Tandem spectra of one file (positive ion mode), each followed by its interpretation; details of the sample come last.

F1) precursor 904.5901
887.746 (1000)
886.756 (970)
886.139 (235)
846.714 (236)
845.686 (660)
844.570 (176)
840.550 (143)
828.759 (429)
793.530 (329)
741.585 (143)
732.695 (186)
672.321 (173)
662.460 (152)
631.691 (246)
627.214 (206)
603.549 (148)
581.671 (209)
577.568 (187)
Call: Best ion formula, uncertain: C47H87NO13P+. Some main peaks are unassigned, so the spectrum may be mixed. RT = 49.6 min

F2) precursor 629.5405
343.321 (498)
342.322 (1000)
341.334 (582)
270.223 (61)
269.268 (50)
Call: Best ion formula, uncertain: C41H71O4+. The selected precursor is its M+2 isotope peak. RT = 49.7 min

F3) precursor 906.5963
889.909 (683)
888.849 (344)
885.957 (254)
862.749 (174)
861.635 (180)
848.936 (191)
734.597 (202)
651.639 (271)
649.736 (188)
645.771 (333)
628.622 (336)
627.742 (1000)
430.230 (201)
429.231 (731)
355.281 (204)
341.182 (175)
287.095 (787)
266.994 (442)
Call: Best ion formula, uncertain: C47H87NO13P+. The selected precursor is its M+2 isotope peak. RT = 49.7 min

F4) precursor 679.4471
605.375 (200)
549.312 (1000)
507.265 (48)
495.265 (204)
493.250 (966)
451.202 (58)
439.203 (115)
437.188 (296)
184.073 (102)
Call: Candidate ion formulas, none certain: C42H64O5P+ (96% of fragment height); C32H63N4O11+ (98% of fragment height). RT = 50.0 min

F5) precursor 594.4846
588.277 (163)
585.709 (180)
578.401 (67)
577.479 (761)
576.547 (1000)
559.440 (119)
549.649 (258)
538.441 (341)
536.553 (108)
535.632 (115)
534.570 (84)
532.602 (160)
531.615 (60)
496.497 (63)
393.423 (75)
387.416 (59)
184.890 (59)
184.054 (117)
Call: Composition C32H69NO6P+; not identified further. A better scan would help confirm this. RT = 50.1 min

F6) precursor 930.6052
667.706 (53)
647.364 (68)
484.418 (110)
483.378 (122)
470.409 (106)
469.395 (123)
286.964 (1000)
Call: Best ion formula, uncertain: C49H89NO13P+. A better scan would help confirm this. RT = 50.1 min

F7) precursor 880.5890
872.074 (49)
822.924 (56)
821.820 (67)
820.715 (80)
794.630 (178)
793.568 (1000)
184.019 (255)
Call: Best ion formula, uncertain: C45H87NO13P+. Another ion of the same compound would help confirm this. RT = 50.2 min

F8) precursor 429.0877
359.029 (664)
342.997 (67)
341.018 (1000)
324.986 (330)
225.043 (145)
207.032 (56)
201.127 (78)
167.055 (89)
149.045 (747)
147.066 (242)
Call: Likely siloxane background ion. RT = 50.2 min

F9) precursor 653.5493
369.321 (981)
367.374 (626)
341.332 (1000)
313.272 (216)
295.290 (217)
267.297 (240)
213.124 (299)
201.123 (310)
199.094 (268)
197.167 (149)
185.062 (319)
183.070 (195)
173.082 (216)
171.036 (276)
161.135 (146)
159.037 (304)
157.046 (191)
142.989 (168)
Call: Composition C43H73O4+; not identified further. A better scan would help confirm this. RT = 50.2 min

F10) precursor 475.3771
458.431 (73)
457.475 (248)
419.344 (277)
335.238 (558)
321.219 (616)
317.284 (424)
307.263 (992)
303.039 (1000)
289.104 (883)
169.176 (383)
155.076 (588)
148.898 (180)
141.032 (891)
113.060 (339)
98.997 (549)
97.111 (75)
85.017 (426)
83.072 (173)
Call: Best ion formula, uncertain: C30H51O4+. Some main peaks are unassigned, so the spectrum may be mixed. RT = 50.3 min

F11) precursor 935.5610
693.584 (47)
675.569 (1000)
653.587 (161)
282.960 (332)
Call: Ion C49H85NaO13P+, likely [M+Na]+ of C49H85O13P; structure open. A better scan would help confirm this. RT = 50.4 min.
Annotated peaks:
  693.584 C39H81O9+
  653.587 C44H77O3+
  282.960 C8H5NaO8P+

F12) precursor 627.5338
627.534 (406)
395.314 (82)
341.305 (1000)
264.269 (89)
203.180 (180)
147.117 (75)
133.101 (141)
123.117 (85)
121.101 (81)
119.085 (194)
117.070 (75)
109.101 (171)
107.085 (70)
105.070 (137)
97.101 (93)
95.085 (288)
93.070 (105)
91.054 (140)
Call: Best ion formula, uncertain: C41H71O4+. RT = 50.7 min.
Annotated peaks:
  627.534 precursor
  395.314 C24H43O4+
  341.305 C21H41O3+
  203.180 C15H23+
  147.117 C11H15+
  133.101 C10H13+
  123.117 C9H15+
  121.101 C9H13+
  119.085 C9H11+
  117.070 C9H9+
  109.101 C8H13+
  107.085 C8H11+
  105.070 C8H9+
  97.101 C7H13+
  95.085 C7H11+
  93.070 C7H9+
  91.054 C7H7+

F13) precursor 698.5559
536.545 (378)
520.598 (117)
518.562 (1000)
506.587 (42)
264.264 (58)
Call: Likely inorganic or metal-containing ion. A better scan would help confirm this. RT = 50.9 min

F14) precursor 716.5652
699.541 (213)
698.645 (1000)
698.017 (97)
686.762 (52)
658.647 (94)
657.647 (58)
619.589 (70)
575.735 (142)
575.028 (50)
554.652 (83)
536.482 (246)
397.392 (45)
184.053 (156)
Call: Best ion formula, uncertain: C40H78NO9+. A better scan would help confirm this. Some main peaks are unassigned, so the spectrum may be mixed. RT = 50.9 min

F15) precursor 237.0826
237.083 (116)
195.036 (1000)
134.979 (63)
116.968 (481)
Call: Probably not a sample metabolite as such: calcium adduct ion, CaC8H21O3S+. RT = 50.9 min

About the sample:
Sample origin: Homo sapiens
Acquired on: LTQ Orbitrap Velos
Sample: material: Calu-3 2B4 cells; method: lipidomics, positive mode; time: 0 hours; treatment: MERS-CoV delta35 mutant infection
Title: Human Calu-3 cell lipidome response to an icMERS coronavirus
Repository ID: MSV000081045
